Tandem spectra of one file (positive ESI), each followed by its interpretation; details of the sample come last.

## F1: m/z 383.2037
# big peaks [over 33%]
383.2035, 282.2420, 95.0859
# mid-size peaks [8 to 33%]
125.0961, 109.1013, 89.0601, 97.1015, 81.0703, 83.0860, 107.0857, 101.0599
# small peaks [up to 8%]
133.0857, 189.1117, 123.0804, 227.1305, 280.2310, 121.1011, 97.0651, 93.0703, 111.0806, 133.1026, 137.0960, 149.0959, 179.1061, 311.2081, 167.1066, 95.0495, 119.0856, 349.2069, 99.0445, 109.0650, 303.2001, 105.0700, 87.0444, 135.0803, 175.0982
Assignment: Low-mass fragments fit 121.1011 C9H13+, 119.0856 C9H11+, 111.0806 C7H11O+, 109.1013 C8H13+, 109.0650 C7H9O+, 107.0857 C8H11+, 105.0700 C8H9+, 101.0599 C5H9O2+, 99.0445 C5H7O2+, 97.1015 C7H13+, 97.0651 C6H9O+, 95.0859 C7H11+, 95.0495 C6H7O+, 93.0703 C7H9+, 89.0601 C4H9O2+, 87.0444 C4H7O2+, 83.0860 C6H11+, 81.0703 C6H9+. Possible markers: 89.0601 (polyethylene glycol unit). Eluted at 3.9 min.

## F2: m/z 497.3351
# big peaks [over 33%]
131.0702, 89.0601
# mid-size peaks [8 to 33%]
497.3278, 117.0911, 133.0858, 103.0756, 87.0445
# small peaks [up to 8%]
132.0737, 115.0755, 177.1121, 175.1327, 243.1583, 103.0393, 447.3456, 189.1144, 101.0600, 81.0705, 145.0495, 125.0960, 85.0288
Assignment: Low-mass fragments fit 115.0755 C6H11O2+, 103.0756 C5H11O2+, 103.0393 C4H7O3+, 89.0601 C4H9O2+, 87.0445 C4H7O2+. Possible markers: 89.0601 (polyethylene glycol unit). Ranked ion formulas (unconfirmed): C23H50N2O7P+, score 0.26. Eluted at 3.9 min.

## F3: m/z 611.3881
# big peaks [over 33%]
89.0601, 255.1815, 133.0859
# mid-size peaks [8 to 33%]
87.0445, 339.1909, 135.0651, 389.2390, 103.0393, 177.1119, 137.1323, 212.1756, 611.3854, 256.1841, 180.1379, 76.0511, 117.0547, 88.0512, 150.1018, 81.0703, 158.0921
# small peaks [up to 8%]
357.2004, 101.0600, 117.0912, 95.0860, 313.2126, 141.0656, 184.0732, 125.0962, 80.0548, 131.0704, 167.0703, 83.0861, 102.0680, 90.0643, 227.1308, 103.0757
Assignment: Low-mass fragments fit 158.0921 C6H12N3O2+, 141.0656 C6H9N2O2+, 137.1323 C10H17+, 117.0912 C6H13O2+, 117.0547 C5H9O3+, 103.0757 C5H11O2+, 103.0393 C4H7O3+, 101.0600 C5H9O2+, 95.0860 C7H11+, 89.0601 C4H9O2+, 87.0445 C4H7O2+, 83.0861 C6H11+, 81.0703 C6H9+. Possible markers: 89.0601 (polyethylene glycol unit). Eluted at 3.9 min.

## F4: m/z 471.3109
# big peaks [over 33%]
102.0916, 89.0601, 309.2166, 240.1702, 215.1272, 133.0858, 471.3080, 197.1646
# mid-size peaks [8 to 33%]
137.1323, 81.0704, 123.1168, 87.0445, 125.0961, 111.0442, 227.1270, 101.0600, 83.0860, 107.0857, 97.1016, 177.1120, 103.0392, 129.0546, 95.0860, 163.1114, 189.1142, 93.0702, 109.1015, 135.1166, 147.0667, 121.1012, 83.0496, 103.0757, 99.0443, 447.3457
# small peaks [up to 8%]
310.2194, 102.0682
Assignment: Low-mass fragments fit 137.1323 C10H17+, 135.1166 C10H15+, 123.1168 C9H15+, 121.1012 C9H13+, 109.1015 C8H13+, 107.0857 C8H11+, 103.0757 C5H11O2+, 103.0392 C4H7O3+, 102.0916 C5H12NO+, 101.0600 C5H9O2+, 99.0443 C5H7O2+, 97.1016 C7H13+, 95.0860 C7H11+, 93.0702 C7H9+, 89.0601 C4H9O2+, 87.0445 C4H7O2+, 83.0860 C6H11+, 83.0496 C5H7O+, 81.0704 C6H9+. Possible markers: 89.0601 (polyethylene glycol unit). Eluted at 3.9 min.

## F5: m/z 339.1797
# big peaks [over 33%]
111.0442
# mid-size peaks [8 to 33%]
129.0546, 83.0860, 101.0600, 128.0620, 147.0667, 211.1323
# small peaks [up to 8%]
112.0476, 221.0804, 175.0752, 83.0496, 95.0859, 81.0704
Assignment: Ion formula probably C18H27O6+. (p = 0.79). Eluted at 4.0 min.
Peak assignments: 81.0704 = C6H9+ | 83.0496 = C5H7O+ | 83.0860 = C6H11+ | 95.0859 = C7H11+ | 101.0600 = C5H9O2+ | 111.0442 = C6H7O2+ | 128.0620 = C10H8+• | 129.0546 = C6H9O3+ | 175.0752 = C11H11O2+ | 211.1323 = C12H19O3+ | 221.0804 = C12H13O4+

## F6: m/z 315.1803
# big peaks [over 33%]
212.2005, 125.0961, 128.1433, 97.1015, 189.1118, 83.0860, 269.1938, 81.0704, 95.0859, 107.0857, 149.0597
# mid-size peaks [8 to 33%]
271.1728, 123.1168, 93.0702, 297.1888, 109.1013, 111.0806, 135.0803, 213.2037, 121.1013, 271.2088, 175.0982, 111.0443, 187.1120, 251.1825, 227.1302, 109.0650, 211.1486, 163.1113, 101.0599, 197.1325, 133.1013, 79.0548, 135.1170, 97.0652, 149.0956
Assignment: Mass differences fit C6H12O6 to 135.1170. Low-mass fragments fit 135.1170 C10H15+, 128.1433 C8H18N+, 123.1168 C9H15+, 121.1013 C9H13+, 111.0806 C7H11O+, 111.0443 C6H7O2+, 109.1013 C8H13+, 109.0650 C7H9O+, 107.0857 C8H11+, 101.0599 C5H9O2+, 97.1015 C7H13+, 97.0652 C6H9O+, 95.0859 C7H11+, 93.0702 C7H9+, 83.0860 C6H11+, 81.0704 C6H9+, 79.0548 C6H7+. Eluted at 4.0 min.

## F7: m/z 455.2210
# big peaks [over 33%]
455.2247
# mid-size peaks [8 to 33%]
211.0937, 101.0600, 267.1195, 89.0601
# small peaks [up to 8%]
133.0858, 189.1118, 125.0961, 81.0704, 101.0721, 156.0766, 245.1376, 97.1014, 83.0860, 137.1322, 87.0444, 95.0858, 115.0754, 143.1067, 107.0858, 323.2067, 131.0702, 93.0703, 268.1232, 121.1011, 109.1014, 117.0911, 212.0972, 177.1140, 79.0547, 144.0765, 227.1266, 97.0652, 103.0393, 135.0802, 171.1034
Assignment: Low-mass fragments fit 156.0766 C6H10N3O2+, 144.0765 C5H10N3O2+, 137.1322 C10H17+, 121.1011 C9H13+, 109.1014 C8H13+, 107.0858 C8H11+, 103.0393 C4H7O3+, 101.0600 C5H9O2+, 97.1014 C7H13+, 97.0652 C6H9O+, 95.0858 C7H11+, 93.0703 C7H9+, 89.0601 C4H9O2+, 87.0444 C4H7O2+, 83.0860 C6H11+, 81.0704 C6H9+, 79.0547 C6H7+. Possible markers: 89.0601 (polyethylene glycol unit). Eluted at 4.0 min.

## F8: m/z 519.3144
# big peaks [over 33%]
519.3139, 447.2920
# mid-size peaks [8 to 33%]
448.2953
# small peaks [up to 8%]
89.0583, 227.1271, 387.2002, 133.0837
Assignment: Likely formula C24H48O10 ([M+Na]+, ion C24H48NaO10+). Class: Carboxylic acids and derivatives. (p = 0.81). Eluted at 4.0 min.
Peak assignments: 227.1271 = C12H19O4+ | 387.2002 = C17H32NaO8+ | 447.2920 = C21H44NaO8+ loss of C3H4O2 | 519.3139 = C24H48NaO10+ (precursor)
Ranked candidates for C24H48O10 [M+Na]+: CC(O)COC(C)COC(C)COC(C)COC(C)COC(C)COC(C)COCCC(=O)O: 0.22 | CC(O)COC(C)COC(C)COC(C)COC(C)COC(C)COC(C)COC(C)C(=O)O (in silico): 0.04 | CCCCCCCOCCOCCOCCOCCOCCOCCOCCOCCC(=O)O: 0.03 | CC(CO)OCC(C)OCC(C)OCC(C)OCC(C)OCC(C)OCC(C)OCCC(=O)O (in silico): 0.03 | none of these: 0.68

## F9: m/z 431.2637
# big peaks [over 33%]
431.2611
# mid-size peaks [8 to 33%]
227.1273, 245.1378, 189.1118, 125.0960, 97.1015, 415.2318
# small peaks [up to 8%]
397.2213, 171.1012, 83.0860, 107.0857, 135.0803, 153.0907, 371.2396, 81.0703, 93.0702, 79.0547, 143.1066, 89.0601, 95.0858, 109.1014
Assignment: Ranked ion formulas (unconfirmed): C22H39O8+, score 0.81. If right, neutral C22H38O8, [M+H]+. Under C22H39O8+: assigned ions: 415.2318 C21H35O8+, 397.2213 C21H33O7+, 245.1378 C12H21O5+, 227.1273 C12H19O4+, 189.1118 C9H17O4+, 171.1012 C9H15O3+, 153.0907 C9H13O2+, 143.1066 C8H15O2+, 135.0803 C9H11O+, 125.0960 C8H13O+, 109.1014 C8H13+, 107.0857 C8H11+, 97.1015 C7H13+, 95.0858 C7H11+, 93.0702 C7H9+, 89.0601 C4H9O2+, 83.0860 C6H11+, 81.0703 C6H9+, 79.0547 C6H7+. Eluted at 4.0 min.

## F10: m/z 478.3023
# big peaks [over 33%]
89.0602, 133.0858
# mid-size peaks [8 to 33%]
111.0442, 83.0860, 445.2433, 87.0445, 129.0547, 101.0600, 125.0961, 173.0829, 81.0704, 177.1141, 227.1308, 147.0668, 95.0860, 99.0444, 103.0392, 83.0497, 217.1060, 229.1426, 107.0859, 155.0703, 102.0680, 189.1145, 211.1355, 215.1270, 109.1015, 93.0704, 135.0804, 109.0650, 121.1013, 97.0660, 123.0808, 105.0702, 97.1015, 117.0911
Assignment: Likely formula C23H40O9 ([M+NH4]+, ion C23H44NO9+). This scan alone may not settle the call. (p = 0.85). Eluted at 4.0 min.
Peak assignments: 81.0704 = C6H9+ | 83.0497 = C5H7O+ | 83.0860 = C6H11+ | 87.0445 = C4H7O2+ | 89.0602 = C4H9O2+ | 93.0704 = C7H9+ | 95.0860 = C7H11+ | 97.1015 = C7H13+ | 99.0444 = C5H7O2+ | 101.0600 = C5H9O2+ | 103.0392 = C4H7O3+ | 105.0702 = C8H9+ | 107.0859 = C8H11+ | 109.0650 = C7H9O+ | 109.1015 = C8H13+ | 111.0442 = C6H7O2+ | 117.0911 = C6H13O2+ | 121.1013 = C9H13+ | 123.0808 = C8H11O+ | 125.0961 = C8H13O+ | 129.0547 = C6H9O3+ | 135.0804 = C9H11O+ | 155.0703 = C8H11O3+ | 173.0829 = C11H11NO+• | 189.1145 = C12H15NO+• | 211.1355 = C15H17N+• | 215.1270 = C11H19O4+ | 227.1308 = C15H17NO+• | 229.1426 = C12H21O4+

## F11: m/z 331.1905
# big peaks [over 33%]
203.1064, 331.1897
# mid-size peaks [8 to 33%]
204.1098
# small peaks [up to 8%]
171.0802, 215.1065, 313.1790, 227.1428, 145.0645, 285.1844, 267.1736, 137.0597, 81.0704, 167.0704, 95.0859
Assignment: Tentatively 15-Hydroxy-7-oxodehydroabietic acid, CC(C)(O)c1ccc2c(c1)C(=O)CC1C(C)(C(=O)O)CCCC21C (C20H26O4, [M+H]+). Class: Prenol lipids. (p = 0.60). Eluted at 4.0 min.
Peak assignments: 81.0704 = C6H9+ | 95.0859 = C7H11+ | 137.0597 = C8H9O2+ | 145.0645 = C10H9O+ | 167.0704 = C9H11O3+ | 171.0802 = C12H11O+ | 203.1064 = C13H15O2+ | 215.1065 = C14H15O2+ | 227.1428 = C16H19O+ | 267.1736 = C19H23O+ loss of CH2O2 + H2O | 285.1844 = C19H25O2+ loss of CH2O2 | 313.1790 = C20H25O3+ loss of H2O | 331.1897 = C20H27O4+ (precursor)
Ranked candidates for C20H26O4 [M+H]+: 15-Hydroxy-7-oxodehydroabietic acid, CC(C)(O)c1ccc2c(c1)C(=O)CC1C(C)(C(=O)O)CCCC21C: 0.60 | none of these: 0.40

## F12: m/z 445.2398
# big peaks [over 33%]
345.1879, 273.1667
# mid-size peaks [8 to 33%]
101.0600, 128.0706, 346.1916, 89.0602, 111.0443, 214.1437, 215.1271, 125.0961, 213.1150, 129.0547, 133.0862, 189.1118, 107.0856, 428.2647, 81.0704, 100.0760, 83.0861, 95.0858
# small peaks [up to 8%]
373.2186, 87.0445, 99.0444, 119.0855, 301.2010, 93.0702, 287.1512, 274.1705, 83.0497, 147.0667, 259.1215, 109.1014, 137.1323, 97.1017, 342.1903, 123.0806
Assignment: Low-mass fragments fit 137.1323 C10H17+, 123.0806 C8H11O+, 119.0855 C9H11+, 111.0443 C6H7O2+, 109.1014 C8H13+, 107.0856 C8H11+, 101.0600 C5H9O2+, 100.0760 C5H10NO+, 99.0444 C5H7O2+, 97.1017 C7H13+, 95.0858 C7H11+, 93.0702 C7H9+, 89.0602 C4H9O2+, 87.0445 C4H7O2+, 83.0861 C6H11+, 83.0497 C5H7O+, 81.0704 C6H9+. Possible markers: 89.0602 (polyethylene glycol unit). Eluted at 4.0 min.

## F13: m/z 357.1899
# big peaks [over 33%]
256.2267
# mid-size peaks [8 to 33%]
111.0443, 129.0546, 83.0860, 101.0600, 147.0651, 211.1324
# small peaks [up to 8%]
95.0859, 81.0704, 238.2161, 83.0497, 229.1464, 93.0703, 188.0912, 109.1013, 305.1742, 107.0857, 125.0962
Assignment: Composition C18H29O7+; not identified further. This scan alone may not settle the call. (p = 0.91). Eluted at 4.0 min.
Peak assignments: 81.0704 = C6H9+ | 83.0497 = C5H7O+ | 83.0860 = C6H11+ | 93.0703 = C7H9+ | 95.0859 = C7H11+ | 101.0600 = C5H9O2+ | 107.0857 = C8H11+ | 109.1013 = C8H13+ | 111.0443 = C6H7O2+ | 125.0962 = C8H13O+ | 129.0546 = C6H9O3+ | 147.0651 = C6H11O4+ | 211.1324 = C12H19O3+

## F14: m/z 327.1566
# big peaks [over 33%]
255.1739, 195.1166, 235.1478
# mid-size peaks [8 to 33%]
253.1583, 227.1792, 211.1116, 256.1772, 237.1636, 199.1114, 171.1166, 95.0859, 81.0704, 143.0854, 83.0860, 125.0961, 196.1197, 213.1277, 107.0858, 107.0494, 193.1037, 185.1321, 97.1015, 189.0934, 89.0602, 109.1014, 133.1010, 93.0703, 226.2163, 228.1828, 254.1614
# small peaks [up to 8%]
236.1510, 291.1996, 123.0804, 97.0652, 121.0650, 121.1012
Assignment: Low-mass fragments fit 171.1166 C13H15+, 143.0854 C11H11+, 121.1012 C9H13+, 121.0650 C8H9O+, 109.1014 C8H13+, 107.0858 C8H11+, 107.0494 C7H7O+, 97.1015 C7H13+, 97.0652 C6H9O+, 95.0859 C7H11+, 93.0703 C7H9+, 89.0602 C4H9O2+, 83.0860 C6H11+, 81.0704 C6H9+. Eluted at 4.0 min.

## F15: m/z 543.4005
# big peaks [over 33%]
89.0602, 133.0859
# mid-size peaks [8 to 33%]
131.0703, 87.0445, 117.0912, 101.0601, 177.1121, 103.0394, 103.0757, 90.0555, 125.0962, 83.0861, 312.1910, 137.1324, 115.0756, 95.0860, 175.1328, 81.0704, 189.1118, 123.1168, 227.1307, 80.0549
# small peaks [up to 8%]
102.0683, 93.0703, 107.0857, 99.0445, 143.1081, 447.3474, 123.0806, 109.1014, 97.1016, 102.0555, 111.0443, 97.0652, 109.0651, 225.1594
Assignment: Low-mass fragments fit 137.1324 C10H17+, 123.1168 C9H15+, 123.0806 C8H11O+, 117.0912 C6H13O2+, 115.0756 C6H11O2+, 111.0443 C6H7O2+, 109.1014 C8H13+, 109.0651 C7H9O+, 107.0857 C8H11+, 103.0757 C5H11O2+, 103.0394 C4H7O3+, 102.0555 C4H8NO2+, 101.0601 C5H9O2+, 99.0445 C5H7O2+, 97.1016 C7H13+, 97.0652 C6H9O+, 95.0860 C7H11+, 93.0703 C7H9+, 90.0555 C3H8NO2+, 89.0602 C4H9O2+, 87.0445 C4H7O2+, 83.0861 C6H11+, 81.0704 C6H9+. Possible markers: 89.0602 (polyethylene glycol unit). Ranked ion formulas (unconfirmed): C29H55N2O7+, score 0.32. Eluted at 4.1 min.

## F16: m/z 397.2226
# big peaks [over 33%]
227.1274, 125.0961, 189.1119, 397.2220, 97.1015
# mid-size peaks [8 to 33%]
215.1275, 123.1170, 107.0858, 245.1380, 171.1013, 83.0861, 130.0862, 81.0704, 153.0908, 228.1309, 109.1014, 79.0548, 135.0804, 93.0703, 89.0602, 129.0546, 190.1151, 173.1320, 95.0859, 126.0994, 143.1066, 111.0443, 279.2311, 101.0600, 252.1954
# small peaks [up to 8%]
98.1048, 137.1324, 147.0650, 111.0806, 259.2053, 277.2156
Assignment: Ion formula probably C21H33O7+. This ion alone may not settle the call. (p = 0.68). Eluted at 4.1 min.
Peak assignments: 79.0548 = C6H7+ | 81.0704 = C6H9+ | 83.0861 = C6H11+ | 89.0602 = C4H9O2+ | 93.0703 = C7H9+ | 95.0859 = C7H11+ | 97.1015 = C7H13+ | 101.0600 = C5H9O2+ | 107.0858 = C8H11+ | 109.1014 = C8H13+ | 111.0443 = C6H7O2+ | 111.0806 = C7H11O+ | 123.1170 = C9H15+ | 125.0961 = C8H13O+ | 129.0546 = C6H9O3+ | 135.0804 = C9H11O+ | 137.1324 = C10H17+ | 143.1066 = C8H15O2+ | 147.0650 = C6H11O4+ | 153.0908 = C9H13O2+ | 171.1013 = C9H15O3+ | 173.1320 = C13H17+ | 189.1119 = C9H17O4+ | 215.1275 = C11H19O4+ | 227.1274 = C12H19O4+ | 245.1380 = C12H21O5+ | 259.2053 = C18H27O+ | 277.2156 = C18H29O2+ | 279.2311 = C18H31O2+ | 397.2220 = C21H33O7+ (precursor)

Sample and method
Listed for the study as a whole: Homo sapiens, environmental samples
Acquired on: Orbitrap (Q-Exactive)
Study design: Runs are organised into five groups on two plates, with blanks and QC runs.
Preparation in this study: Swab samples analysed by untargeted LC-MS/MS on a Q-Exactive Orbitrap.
Material: swab
Accession: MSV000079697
